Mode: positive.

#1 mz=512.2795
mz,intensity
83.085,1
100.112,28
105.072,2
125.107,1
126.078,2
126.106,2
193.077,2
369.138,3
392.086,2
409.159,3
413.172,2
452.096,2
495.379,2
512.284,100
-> Low-mass fragments fit 125.107 C7H13N2+, 100.112 C6H14N+, 83.085 C6H11+. tR 0.5 min.

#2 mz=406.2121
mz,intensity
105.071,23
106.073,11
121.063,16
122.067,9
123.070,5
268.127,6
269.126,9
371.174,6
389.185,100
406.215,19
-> Neutral losses: NH3 to 389.185. tR 0.6 min.

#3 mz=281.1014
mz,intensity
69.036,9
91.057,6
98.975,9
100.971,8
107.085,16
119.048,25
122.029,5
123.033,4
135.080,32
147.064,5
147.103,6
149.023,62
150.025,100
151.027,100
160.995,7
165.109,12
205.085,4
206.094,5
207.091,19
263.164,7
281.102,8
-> Neutral losses: C6H10O5 to 119.048. Low-mass fragments fit 107.085 C8H11+. tR 0.6 min.

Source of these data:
Preparation in this study: Serum lipid extraction.
Study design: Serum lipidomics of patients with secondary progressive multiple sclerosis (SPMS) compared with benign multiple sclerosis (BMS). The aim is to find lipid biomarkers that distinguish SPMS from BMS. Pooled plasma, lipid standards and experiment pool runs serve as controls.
Method: LC-QTOF positive mode
Run type: standard
Material: lipid standards
Dataset: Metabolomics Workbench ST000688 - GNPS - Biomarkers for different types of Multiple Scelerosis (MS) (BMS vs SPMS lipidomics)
